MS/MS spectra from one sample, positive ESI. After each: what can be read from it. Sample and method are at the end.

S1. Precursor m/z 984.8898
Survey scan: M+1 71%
strong (>30%): 599.5020 687.6229 [C44H81NO4+•] 688.6242 984.8876
medium (5-30%): 263.2334 600.5046 689.6260 967.8690 968.8614 968.8931
weak (<5%): 123.1169 263.2481 319.2610 425.3964 601.5132 685.6181 688.7999 689.6565 690.6385 698.0234 949.8455 969.8778
Call: Ion formula C63H118NO6+; adduct and structure open. A better scan would help confirm this. Confidence 0.94. Observed at 10.4 min. Energy setting: 20.

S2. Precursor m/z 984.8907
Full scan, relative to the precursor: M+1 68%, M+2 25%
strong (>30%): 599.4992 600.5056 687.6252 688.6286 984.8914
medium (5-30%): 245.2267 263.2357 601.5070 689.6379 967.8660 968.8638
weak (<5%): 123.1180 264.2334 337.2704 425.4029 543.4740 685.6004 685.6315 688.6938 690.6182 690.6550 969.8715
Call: Ion formula C63H118NO6+; adduct and structure open. Observed at 10.5 min. Energy setting: 20.

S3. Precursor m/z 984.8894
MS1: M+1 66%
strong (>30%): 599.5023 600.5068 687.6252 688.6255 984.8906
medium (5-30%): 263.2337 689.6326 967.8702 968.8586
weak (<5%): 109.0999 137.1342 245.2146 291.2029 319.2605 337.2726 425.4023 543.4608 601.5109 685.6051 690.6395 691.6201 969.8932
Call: Ion formula C63H118NO6+; adduct and structure open. A better scan would help confirm this. Observed at 10.5 min. Energy setting: 20.

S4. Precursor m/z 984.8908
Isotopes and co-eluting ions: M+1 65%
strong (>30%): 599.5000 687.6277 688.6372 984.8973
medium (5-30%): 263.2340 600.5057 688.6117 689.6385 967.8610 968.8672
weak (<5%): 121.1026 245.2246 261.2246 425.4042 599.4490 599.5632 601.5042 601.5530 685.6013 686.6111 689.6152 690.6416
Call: Ion formula C63H118NO6+; adduct and structure open. Observed at 10.5 min. Energy setting: 20.

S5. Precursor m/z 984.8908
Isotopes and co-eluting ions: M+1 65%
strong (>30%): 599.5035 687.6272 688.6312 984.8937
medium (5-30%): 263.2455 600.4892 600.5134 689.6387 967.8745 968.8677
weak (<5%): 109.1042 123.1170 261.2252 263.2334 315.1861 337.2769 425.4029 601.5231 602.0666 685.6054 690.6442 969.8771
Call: Ion formula C63H118NO6+; adduct and structure open. Observed at 10.5 min. Energy setting: 20.

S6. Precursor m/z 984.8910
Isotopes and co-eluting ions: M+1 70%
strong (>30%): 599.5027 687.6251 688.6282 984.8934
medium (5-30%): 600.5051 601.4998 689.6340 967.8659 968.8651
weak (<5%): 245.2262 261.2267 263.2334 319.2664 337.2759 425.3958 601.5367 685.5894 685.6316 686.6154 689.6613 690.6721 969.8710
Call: Ion formula C63H118NO6+; adduct and structure open. A better scan would help confirm this. Observed at 10.5 min. Energy setting: 20.

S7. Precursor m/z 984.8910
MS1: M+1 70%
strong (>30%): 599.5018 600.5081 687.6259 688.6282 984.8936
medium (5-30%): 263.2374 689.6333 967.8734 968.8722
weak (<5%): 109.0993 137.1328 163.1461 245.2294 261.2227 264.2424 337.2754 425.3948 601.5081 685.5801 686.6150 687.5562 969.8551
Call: Ion formula C63H118NO6+; adduct and structure open. Observed at 10.5 min. Energy setting: 20.

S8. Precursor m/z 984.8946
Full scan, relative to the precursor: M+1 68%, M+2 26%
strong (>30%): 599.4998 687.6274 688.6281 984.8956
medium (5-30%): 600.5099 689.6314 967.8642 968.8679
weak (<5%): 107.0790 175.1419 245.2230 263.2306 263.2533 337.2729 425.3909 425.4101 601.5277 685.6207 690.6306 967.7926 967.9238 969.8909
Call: Ion formula C63H118NO6+; adduct and structure open. A better scan would help confirm this. Observed at 10.5 min. Energy setting: 20.

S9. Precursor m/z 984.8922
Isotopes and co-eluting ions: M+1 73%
strong (>30%): 599.5018 600.5031 687.6231 [C44H81NO4+•] 688.6311 [C44H82NO4+]
medium (5-30%): 121.0991 263.2353 601.5089 685.6173 [C45H81O4+] 689.6306 967.8787 [C63H115O6+ loss of NH3] 968.8804 [C63H116O6+•]
weak (<5%): 109.1026 137.1321 163.1474 337.2753 [C21H37O3+] 498.8976 687.5102 689.6683 949.8494 950.8409 967.8156 969.8796
Call: Ion formula C63H118NO6+; adduct and structure open. Confidence 1.00. Observed at 10.5 min. Energy setting: 20.

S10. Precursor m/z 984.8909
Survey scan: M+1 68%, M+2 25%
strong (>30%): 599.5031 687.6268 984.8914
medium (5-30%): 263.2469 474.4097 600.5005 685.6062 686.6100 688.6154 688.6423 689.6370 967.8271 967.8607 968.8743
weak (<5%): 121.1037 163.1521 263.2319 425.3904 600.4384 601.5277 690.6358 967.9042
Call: Ion formula C63H118NO6+; adduct and structure open. A better scan would help confirm this. Observed at 10.5 min. Energy setting: 20.

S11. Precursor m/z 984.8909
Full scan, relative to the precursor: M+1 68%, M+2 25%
strong (>30%): 599.5059 687.6245 688.6199 984.8908
medium (5-30%): 137.1300 337.2735 600.4843 600.5098 601.5095 685.6121 686.6205 688.6573 689.6116 689.6350 689.6626 967.8650 968.8627 969.9117
weak (<5%): 261.2235 263.2358 425.3789 690.6320
Call: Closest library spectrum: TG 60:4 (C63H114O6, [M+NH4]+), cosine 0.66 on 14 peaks; too weak to name it. Observed at 10.5 min. Energy setting: 20.

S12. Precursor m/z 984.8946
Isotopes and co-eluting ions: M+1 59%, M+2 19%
strong (>30%): 599.4958 [C38H65NO4+•] 687.6315 [C45H83O4+]
medium (5-30%): 153.0935 245.2287 [C18H29+] 263.2380 [C18H31O+] 599.5382 600.4899 600.5205 [C35H70NO6+] 601.5235 685.6174 [C45H81O4+] 686.6253 688.6149 688.6412 [C45H84O4+•] 689.6299 689.6660 690.6243 967.8809 [C63H115O6+ loss of NH3] 968.8561 984.9062 [C63H118NO6+ precursor]
weak (<5%): 109.1082 601.4832 [C38H65O5+] 969.8376
Call: Ion formula C63H118NO6+; adduct and structure open. Class: Glycerolipids. A better scan would help confirm this. Confidence 0.95. Observed at 10.6 min. Energy setting: 20.

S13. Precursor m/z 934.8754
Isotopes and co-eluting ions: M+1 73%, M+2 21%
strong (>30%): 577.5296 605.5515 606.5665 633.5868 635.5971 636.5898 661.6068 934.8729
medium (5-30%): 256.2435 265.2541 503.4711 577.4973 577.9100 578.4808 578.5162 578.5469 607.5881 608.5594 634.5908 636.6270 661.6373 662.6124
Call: Ion formula C59H116NO6+; adduct and structure open. A better scan would help confirm this. Observed at 10.6 min. Energy setting: 20.

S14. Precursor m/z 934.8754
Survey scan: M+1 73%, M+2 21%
strong (>30%): 577.5255 578.5231 605.5569 606.5693 633.5716 635.6026 636.5961 661.5847 934.8735
medium (5-30%): 577.4925 607.5726 633.5980 634.5653 634.6045 636.6273 637.5860 661.6357 662.6191 663.6431
weak (<5%): 250.9348 605.1147 637.6115
Call: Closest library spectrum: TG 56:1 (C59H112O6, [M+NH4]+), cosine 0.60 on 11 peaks; too weak to name it. Observed at 10.6 min. Energy setting: 20.

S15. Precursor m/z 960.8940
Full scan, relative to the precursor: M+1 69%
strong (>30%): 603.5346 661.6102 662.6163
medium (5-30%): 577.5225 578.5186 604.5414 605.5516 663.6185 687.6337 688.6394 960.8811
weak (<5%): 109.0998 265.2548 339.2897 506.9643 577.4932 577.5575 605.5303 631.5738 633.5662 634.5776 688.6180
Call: Ion formula C61H118NO6+; adduct and structure open. A better scan would help confirm this. Observed at 10.6 min. Energy setting: 20.

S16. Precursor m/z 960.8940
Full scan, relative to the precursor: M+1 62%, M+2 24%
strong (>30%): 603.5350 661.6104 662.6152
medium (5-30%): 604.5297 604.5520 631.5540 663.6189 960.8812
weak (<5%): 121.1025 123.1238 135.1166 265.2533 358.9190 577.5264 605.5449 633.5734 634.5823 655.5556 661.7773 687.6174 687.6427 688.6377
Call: Ion formula C61H118NO6+; adduct and structure open. Observed at 10.6 min. Energy setting: 20.

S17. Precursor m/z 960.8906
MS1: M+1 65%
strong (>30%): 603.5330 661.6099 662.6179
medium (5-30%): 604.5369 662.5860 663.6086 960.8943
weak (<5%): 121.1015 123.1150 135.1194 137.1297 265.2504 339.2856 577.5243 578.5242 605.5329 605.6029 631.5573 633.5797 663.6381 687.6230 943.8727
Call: Ion formula C61H118NO6+; adduct and structure open. A better scan would help confirm this. Observed at 10.6 min. Energy setting: 20.

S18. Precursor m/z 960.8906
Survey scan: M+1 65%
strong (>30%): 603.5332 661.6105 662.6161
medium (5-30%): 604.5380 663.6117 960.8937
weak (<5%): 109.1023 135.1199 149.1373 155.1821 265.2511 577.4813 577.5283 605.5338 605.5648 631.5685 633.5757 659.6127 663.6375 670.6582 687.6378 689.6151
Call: Ion formula C61H118NO6+; adduct and structure open. A better scan would help confirm this. Observed at 10.7 min. Energy setting: 20.

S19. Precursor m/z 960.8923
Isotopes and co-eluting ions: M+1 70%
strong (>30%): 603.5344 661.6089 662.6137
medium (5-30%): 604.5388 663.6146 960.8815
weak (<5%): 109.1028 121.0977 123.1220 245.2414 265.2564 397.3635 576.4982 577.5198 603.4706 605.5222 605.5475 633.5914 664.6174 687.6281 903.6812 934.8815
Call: Ion formula C61H118NO6+; adduct and structure open. A better scan would help confirm this. Observed at 10.7 min. Energy setting: 20.

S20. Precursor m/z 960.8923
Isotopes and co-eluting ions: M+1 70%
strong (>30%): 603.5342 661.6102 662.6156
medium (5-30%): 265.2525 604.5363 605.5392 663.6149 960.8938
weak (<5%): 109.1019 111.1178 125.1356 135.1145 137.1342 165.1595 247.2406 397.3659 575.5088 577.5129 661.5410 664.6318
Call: Ion formula C61H118NO6+; adduct and structure open. A better scan would help confirm this. Observed at 10.7 min. Energy setting: 20.

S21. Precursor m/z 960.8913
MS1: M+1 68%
strong (>30%): 603.5358 [C39H71O4+] 661.6098 662.6135 [C42H80NO4+]
medium (5-30%): 604.5217 604.5428 [C39H72O4+•] 663.6293 [C43H83O4+] 960.8973 [C61H118NO6+ precursor]
weak (<5%): 109.1051 111.1167 137.1325 169.1097 265.2510 397.3613 575.4976 576.5063 603.4780 605.5203 605.5504 661.5044 664.6161 687.6161 944.8939
Call: Ion formula C61H118NO6+; adduct and structure open. Confidence 1.00. Observed at 10.7 min. Energy setting: 20.

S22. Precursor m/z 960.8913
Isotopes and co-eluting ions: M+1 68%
strong (>30%): 603.5361 [C39H71O4+] 604.5334 [C38H70NO4+] 661.6107 662.6121
medium (5-30%): 663.6212 960.8903 [C61H118NO6+ precursor]
weak (<5%): 111.1189 123.1240 138.1284 247.2396 265.2564 575.4958 576.5032 576.5252 605.5282 605.5530 631.5674 664.6217 687.6340 688.6255 944.8432
Call: Ion formula C61H118NO6+; adduct and structure open. Class: Glycerolipids. Confidence 1.00. Observed at 10.7 min. Energy setting: 20.

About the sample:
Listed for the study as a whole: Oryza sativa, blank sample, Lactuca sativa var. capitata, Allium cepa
Instrument: Waters Xevo G2 Q-Tof
Run details: tissue: caryopsis; biomaterial provider: NARO Genebank; organism: Oryza sativa; bio material: MAFF:JP248317; cultivar: Kinandang Patong
Dataset: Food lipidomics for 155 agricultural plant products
